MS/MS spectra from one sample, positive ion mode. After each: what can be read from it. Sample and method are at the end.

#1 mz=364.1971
131.0855 (rel. 8)(C10H11+) 163.0755 (rel. 8)(C10H11O2+) 177.0911 (rel. 34)(C11H13O2+) 191.1067 (rel. 9)(C12H15O2+) 205.0860 (rel. 25) 209.1173 (rel. 17) 237.1122 (rel. 100)(C13H17O4+) 265.1070 (rel. 10)(C14H17O5+) 269.1381 (rel. 13)(C14H21O5+) 329.1594 (rel. 35)(C16H25O7+)
Assignment: Tentative composition C16H30NO8+. Eluted at 7.3 min.

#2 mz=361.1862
98.0965 (rel. 63) 173.0962 (rel. 27)(C12H13O+) 201.0910 (rel. 69) 204.1152 (rel. 56) 219.1017 (rel. 29) 232.1100 (rel. 100)(C14H16O3+•) 233.1173 (rel. 65)(C14H17O3+) 251.1272 (rel. 31)(C14H19O4+) 279.1221 (rel. 56)(C15H19O5+) 311.1484 (rel. 50)(C16H23O6+)
Assignment: C17H29O8+; most likely C17H28O8 as [M+H]+. No structure assigned. Eluted at 7.3 min.

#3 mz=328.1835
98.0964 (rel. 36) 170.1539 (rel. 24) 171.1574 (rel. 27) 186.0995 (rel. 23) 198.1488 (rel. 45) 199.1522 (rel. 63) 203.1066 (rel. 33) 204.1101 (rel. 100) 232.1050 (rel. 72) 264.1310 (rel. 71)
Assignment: Fragments with one fitting formula: 170.1539 C10H20NO+, 98.0964 C6H12N+. Eluted at 7.4 min.

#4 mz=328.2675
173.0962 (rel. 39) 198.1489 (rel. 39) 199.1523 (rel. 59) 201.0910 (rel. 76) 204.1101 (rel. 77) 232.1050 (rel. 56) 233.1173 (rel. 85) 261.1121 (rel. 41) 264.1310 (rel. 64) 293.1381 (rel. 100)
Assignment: No annotation. Eluted at 7.4 min.

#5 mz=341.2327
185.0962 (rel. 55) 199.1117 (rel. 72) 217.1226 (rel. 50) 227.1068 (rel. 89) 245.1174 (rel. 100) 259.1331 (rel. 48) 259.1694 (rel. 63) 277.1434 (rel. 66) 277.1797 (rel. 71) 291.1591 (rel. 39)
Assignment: No confident match or formula. Eluted at 7.6 min.

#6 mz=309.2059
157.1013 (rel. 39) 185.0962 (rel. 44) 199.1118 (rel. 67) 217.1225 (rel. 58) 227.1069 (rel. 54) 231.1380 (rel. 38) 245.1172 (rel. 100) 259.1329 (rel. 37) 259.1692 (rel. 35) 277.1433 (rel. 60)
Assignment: Not annotated. Eluted at 7.6 min.

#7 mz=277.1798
143.0855 (rel. 46)(C11H11+) 157.1013 (rel. 60)(C12H13+) 185.0962 (rel. 47) 199.1118 (rel. 79)(C14H15O+) 203.1067 (rel. 54)(C13H15O2+) 217.0868 (rel. 42) 217.1224 (rel. 90)(C14H17O2+) 245.1168 (rel. 100) 259.1327 (rel. 55) 277.1796 (rel. 72)(precursor)
Assignment: The ion is C17H25O3+. Eluted at 7.6 min.

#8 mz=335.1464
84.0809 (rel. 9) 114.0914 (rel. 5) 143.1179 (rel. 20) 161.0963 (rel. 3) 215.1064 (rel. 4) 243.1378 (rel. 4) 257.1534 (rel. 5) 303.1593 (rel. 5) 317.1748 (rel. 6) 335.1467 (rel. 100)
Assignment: Fragments with one fitting formula: 143.1179 C7H15N2O+, 114.0914 C6H12NO+, 84.0809 C5H10N+. Often a marker: 84.0809 (lysine or pipecolate immonium); isomers are possible. Eluted at 7.6 min.

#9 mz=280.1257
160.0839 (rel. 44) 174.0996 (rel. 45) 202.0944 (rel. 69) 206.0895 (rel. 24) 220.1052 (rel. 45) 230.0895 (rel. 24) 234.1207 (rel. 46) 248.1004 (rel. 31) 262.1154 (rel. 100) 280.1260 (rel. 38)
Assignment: Tentative composition C15H19O5+. What was isolated is the M+1 isotope of that ion. Eluted at 7.7 min.

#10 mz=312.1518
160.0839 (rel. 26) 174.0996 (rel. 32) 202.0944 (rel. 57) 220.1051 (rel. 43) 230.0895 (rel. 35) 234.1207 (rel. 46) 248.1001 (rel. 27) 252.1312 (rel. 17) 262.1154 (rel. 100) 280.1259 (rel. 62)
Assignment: Mass differences fit CH4O to 280.1259, C2H4O2 to 252.1312. Eluted at 7.7 min.

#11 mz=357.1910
173.0962 (rel. 36)(C12H13O+) 187.1118 (rel. 22)(C13H15O+) 197.0961 (rel. 19) 201.0909 (rel. 27) 215.1068 (rel. 48) 225.0912 (rel. 26)(C15H13O2+) 243.1016 (rel. 40)(C15H15O3+) 247.1328 (rel. 73)(C15H19O3+) 275.1276 (rel. 100)(C16H19O4+) 307.1536 (rel. 17)(C17H23O5+)
Assignment: C18H29O7+; most likely C18H28O7 as [M+H]+. No structure assigned. Eluted at 7.7 min.

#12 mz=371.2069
183.1168 (rel. 33)(C14H15+) 201.1274 (rel. 29)(C14H17O+) 217.1225 (rel. 34) 225.1275 (rel. 61)(C16H17O+) 243.1379 (rel. 100)(C16H19O2+) 257.1536 (rel. 25)(C17H21O2+) 271.1327 (rel. 45)(C17H19O3+) 275.1640 (rel. 44)(C17H23O3+) 289.1431 (rel. 21)(C17H21O4+) 303.1587 (rel. 25)(C18H23O4+)
Assignment: C19H31O7+; most likely C19H30O7 as [M+H]+. No structure assigned. Eluted at 7.8 min.

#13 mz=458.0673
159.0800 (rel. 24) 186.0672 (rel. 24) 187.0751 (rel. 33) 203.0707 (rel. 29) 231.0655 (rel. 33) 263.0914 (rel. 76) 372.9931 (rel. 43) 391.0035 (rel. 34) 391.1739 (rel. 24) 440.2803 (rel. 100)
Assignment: Unknown. Eluted at 7.8 min.

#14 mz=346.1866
159.0805 (rel. 11)(C11H11O+) 187.0754 (rel. 29)(C12H11O2+) 189.0910 (rel. 24)(C12H13O2+) 205.0860 (rel. 39) 219.1018 (rel. 15)(C13H15O3+) 221.1172 (rel. 12)(C13H17O3+) 233.0809 (rel. 100)(C13H13O4+) 247.0965 (rel. 15)(C14H15O4+) 265.1069 (rel. 53)(C14H17O5+) 297.1329 (rel. 17)(C15H21O6+)
Assignment: Tentative composition C16H28NO7+. Eluted at 8.1 min.

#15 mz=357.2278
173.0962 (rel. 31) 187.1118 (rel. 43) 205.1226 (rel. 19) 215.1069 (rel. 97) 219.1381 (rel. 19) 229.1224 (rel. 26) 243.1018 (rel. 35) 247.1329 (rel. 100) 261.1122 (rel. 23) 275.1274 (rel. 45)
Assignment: Probably not a sample metabolite as such: calcium adduct ion, CaC14H36N3O3Na+. Eluted at 8.1 min.

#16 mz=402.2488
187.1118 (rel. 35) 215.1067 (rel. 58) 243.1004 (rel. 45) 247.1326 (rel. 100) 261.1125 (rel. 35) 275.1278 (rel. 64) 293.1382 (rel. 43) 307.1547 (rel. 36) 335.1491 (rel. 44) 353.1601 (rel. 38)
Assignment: C20H36NO7+; most likely C20H32O7 as [M+NH4]+. No structure assigned. Eluted at 8.1 min.

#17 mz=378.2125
159.0806 (rel. 43)(C11H11O+) 187.0754 (rel. 27)(C12H11O2+) 205.0859 (rel. 25)(C12H13O3+) 219.1018 (rel. 35) 233.0810 (rel. 33) 237.1119 (rel. 26) 253.1433 (rel. 36)(C14H21O4+) 265.1068 (rel. 61)(C14H17O5+) 297.1328 (rel. 100)(C15H21O6+) 311.1483 (rel. 41)(C16H23O6+)
Assignment: Tentative composition C17H32NO8+. Eluted at 8.2 min.
Possible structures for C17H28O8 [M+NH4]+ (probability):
- COC(=O)C(O)C1(C(=O)OC)C2CCCCCCC(O)C1OC2OC: 0.07
- tetramethyl nonane-1,2,3,9-tetracarboxylate, COC(=O)CCCCCCC(C(=O)OC)C(CC(=O)OC)C(=O)OC: 0.03
- not listed: 0.90

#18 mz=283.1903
105.0699 (rel. 19)(C8H9+) 121.1012 (rel. 63)(C9H13+) 137.0598 (rel. 18)(C8H9O2+) 145.1012 (rel. 26) 147.1168 (rel. 100)(C11H15+) 187.1481 (rel. 17)(C14H19+) 191.1066 (rel. 27) 205.1588 (rel. 52)(C14H21O+) 209.0808 (rel. 31) 223.1694 (rel. 68)(C14H23O2+)
Assignment: C16H27O4+; most likely C16H26O4 as [M+H]+. No structure assigned. Eluted at 8.4 min.

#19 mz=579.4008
97.0650 (rel. 4)(C6H9O+) 105.0699 (rel. 2)(C8H9+) 107.0855 (rel. 2)(C8H11+) 109.0648 (rel. 5)(C7H9O+) 145.1013 (rel. 5) 198.1485 (rel. 9)(C11H20NO2+) 210.1488 (rel. 2)(C12H20NO2+) 211.1513 (rel. 2) 561.3897 (rel. 15)(C32H53N2O6+) 579.4006 (rel. 100)(precursor)
Assignment: Tentative composition C32H55N2O7+. Eluted at 8.4 min.
Possible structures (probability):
- C=CC=CC(C)C(NC(N)=O)C(C)C(O)C(C)CC=CC(C)C(O)C(C)C=CC(O)CC1OC(=O)C(C)C(O)C1C as [M+H]+: 0.08
- C=CC=CC(C)C(OC(N)=O)C(C)C(O)C(C)CC=CC(C)C(O)C(C)C=CC(O)CC1OC(=O)C(C)=CC1C as [M+NH4]+: 0.08
- C=CC=CC(C)C(OC(N)=O)C(C)C(O)C(C)CC=CC(C)C(O)C(C)C=CC(O)CC1NC(=O)C(C)C(O)C1C as [M+H]+: 0.08
- not listed: 0.76

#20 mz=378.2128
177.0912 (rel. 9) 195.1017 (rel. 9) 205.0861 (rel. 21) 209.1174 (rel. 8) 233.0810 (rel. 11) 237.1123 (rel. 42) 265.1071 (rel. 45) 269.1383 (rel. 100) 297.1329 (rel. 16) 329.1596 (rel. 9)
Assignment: Ranked ion formulas (unconfirmed): C17H32NO8+ (74% of fragment height). Eluted at 8.6 min.

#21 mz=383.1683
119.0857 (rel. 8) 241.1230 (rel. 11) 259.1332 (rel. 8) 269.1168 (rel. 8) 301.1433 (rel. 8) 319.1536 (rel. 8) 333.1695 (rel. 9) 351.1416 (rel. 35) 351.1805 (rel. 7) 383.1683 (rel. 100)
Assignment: Mass differences fit CH4O to 351.1416. Fragments with one fitting formula: 119.0857 C9H11+. Eluted at 8.6 min.

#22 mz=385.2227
183.1167 (rel. 24)(C14H15+) 211.1118 (rel. 33)(C15H15O+) 225.1275 (rel. 55) 229.1222 (rel. 27) 243.1379 (rel. 52) 253.1222 (rel. 63)(C17H17O2+) 271.1326 (rel. 100)(C17H19O3+) 285.1483 (rel. 28)(C18H21O3+) 303.1587 (rel. 92)(C18H23O4+) 317.1746 (rel. 38)(C19H25O4+)
Assignment: Tentative composition C20H33O7+. Eluted at 8.8 min.

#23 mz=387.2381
209.1326 (rel. 26)(C16H17+) 227.1432 (rel. 50) 237.1275 (rel. 37) 245.1536 (rel. 18) 255.1379 (rel. 100)(C17H19O2+) 273.1484 (rel. 62)(C17H21O3+) 287.1639 (rel. 55)(C18H23O3+) 287.2000 (rel. 23)(C19H27O2+) 305.1743 (rel. 62)(C18H25O4+) 319.1907 (rel. 38)(C19H27O4+)
Assignment: Tentative composition C20H35O7+. Eluted at 8.9 min.

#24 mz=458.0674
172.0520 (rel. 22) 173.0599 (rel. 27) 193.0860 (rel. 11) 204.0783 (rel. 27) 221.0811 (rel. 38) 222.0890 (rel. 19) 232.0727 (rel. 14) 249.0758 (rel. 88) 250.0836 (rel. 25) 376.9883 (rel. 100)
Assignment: Ranked ion formulas (unconfirmed): C19H21ClNO8S+ (100% of fragment height). Eluted at 8.9 min.

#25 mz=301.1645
131.0856 (rel. 19)(C10H11+) 135.0804 (rel. 18)(C9H11O+) 149.0962 (rel. 26)(C10H13O+) 159.0806 (rel. 26)(C11H11O+) 163.0754 (rel. 15)(C10H11O2+) 177.0911 (rel. 100) 191.1067 (rel. 26)(C12H15O2+) 205.0860 (rel. 41)(C12H13O3+) 209.1173 (rel. 50)(C12H17O3+) 237.1122 (rel. 84)(C13H17O4+)
Assignment: C15H25O6+; most likely C15H24O6 as [M+H]+. No structure assigned. Eluted at 8.9 min.

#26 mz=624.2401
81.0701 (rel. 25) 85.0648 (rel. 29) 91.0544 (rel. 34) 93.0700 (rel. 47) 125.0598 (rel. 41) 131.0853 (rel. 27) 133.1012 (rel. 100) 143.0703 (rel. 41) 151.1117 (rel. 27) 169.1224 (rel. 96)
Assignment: Ranked ion formulas (unconfirmed): C28H38N3O13+ (96% of fragment height). Under C28H38N3O13+: fragment formulas: 169.1224 C10H17O2+, 151.1117 C10H15O+, 143.0703 C7H11O3+, 133.1012 C10H13+, 131.0853 C10H11+, 125.0598 C7H9O2+, 93.0700 C7H9+, 91.0544 C7H7+, 85.0648 C5H9O+, 81.0701 C6H9+. Eluted at 9.0 min.

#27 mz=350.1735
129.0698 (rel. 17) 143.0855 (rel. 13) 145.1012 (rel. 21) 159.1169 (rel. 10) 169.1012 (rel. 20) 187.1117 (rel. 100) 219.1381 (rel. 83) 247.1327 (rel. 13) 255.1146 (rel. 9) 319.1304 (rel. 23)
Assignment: Mass differences fit CH5N to 319.1304. Fragments with one fitting formula: 169.1012 C13H13+, 159.1169 C12H15+, 143.0855 C11H11+, 129.0698 C10H9+. Eluted at 9.1 min.

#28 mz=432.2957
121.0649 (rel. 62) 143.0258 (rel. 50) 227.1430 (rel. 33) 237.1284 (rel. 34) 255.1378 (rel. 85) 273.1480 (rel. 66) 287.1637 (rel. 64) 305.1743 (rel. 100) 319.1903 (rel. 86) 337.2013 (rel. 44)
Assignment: Fragments with one fitting formula: 121.0649 C8H9O+. Eluted at 9.2 min.

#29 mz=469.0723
189.0910 (rel. 60)(C12H13O2+) 199.0755 (rel. 38)(C13H11O2+) 217.0861 (rel. 100)(C13H13O3+) 231.1014 (rel. 44)(C14H15O3+) 235.0962 (rel. 41)(C13H15O4+) 245.0806 (rel. 80)(C14H13O4+) 249.1119 (rel. 87)(C14H17O4+) 259.0966 (rel. 32)(C15H15O4+) 277.1068 (rel. 96)(C15H17O5+) 309.1326 (rel. 81)
Assignment: Tentative composition C21H22ClO8S+. Eluted at 9.2 min.

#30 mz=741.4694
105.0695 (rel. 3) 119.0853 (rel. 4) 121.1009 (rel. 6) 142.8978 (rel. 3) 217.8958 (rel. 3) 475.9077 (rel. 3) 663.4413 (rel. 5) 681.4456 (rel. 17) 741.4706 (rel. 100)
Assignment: Fragments with one fitting formula: 121.1009 C9H13+, 119.0853 C9H11+, 105.0695 C8H9+. Eluted at 9.2 min.

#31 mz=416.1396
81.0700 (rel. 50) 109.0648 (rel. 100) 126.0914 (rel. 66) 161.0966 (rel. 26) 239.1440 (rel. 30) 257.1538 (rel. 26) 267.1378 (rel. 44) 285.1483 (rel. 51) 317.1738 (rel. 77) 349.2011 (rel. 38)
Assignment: Fragments with one fitting formula: 126.0914 C7H12NO+, 109.0648 C7H9O+, 81.0700 C6H9+. Eluted at 9.2 min.

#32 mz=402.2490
183.1168 (rel. 35)(C14H15+) 217.1225 (rel. 36)(C14H17O2+) 225.1275 (rel. 71) 243.1379 (rel. 100) 257.1535 (rel. 43)(C17H21O2+) 271.1327 (rel. 54)(C17H19O3+) 275.1639 (rel. 64)(C17H23O3+) 303.1587 (rel. 43)(C18H23O4+) 307.1898 (rel. 37)(C18H27O4+) 321.1694 (rel. 27)(C18H25O5+)
Assignment: C20H36NO7+; most likely C20H32O7 as [M+NH4]+. No structure assigned. Eluted at 9.3 min.

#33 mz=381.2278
197.1325 (rel. 65)(C15H17+) 225.1280 (rel. 72) 239.1430 (rel. 94) 257.1537 (rel. 81) 267.1377 (rel. 100)(C18H19O2+) 285.1482 (rel. 90)(C18H21O3+) 299.1640 (rel. 61)(C19H23O3+) 317.1743 (rel. 91)(C19H25O4+) 331.1901 (rel. 67)(C20H27O4+) 363.2187 (rel. 53)
Assignment: C21H33O6+; most likely C21H32O6 as [M+H]+. No structure assigned. Eluted at 9.4 min.

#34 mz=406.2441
215.1068 (rel. 45)(C14H15O2+) 233.1172 (rel. 27) 243.1015 (rel. 23) 247.1327 (rel. 31) 265.1432 (rel. 34) 275.1275 (rel. 30)(C16H19O4+) 293.1379 (rel. 95)(C16H21O5+) 325.1643 (rel. 100)(C17H25O6+) 339.1803 (rel. 34)(C18H27O6+) 343.1751 (rel. 26)(C17H27O7+)
Assignment: [M+NH4]+ of C19H32O8; a weak lead is dimethyl 5,5-bis(3-methoxy-3-oxopropyl)nonanedioate, COC(=O)CCCC(CCCC(=O)OC)(CCC(=O)OC)CCC(=O)OC or something close to it. Eluted at 9.4 min.
Possible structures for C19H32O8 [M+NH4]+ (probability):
- dimethyl 5,5-bis(3-methoxy-3-oxopropyl)nonanedioate, COC(=O)CCCC(CCCC(=O)OC)(CCC(=O)OC)CCC(=O)OC: 0.10
- not listed: 0.90

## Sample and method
Source given for the study: environmental samples
MS platform: Q Exactive
Material: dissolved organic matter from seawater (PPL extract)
Extract: solid phase extraction (PPL), methanol
Method: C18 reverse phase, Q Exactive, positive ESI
Data set: Lab ETNP 2017 and 2018
Keywords: DOM, marine metabolomes
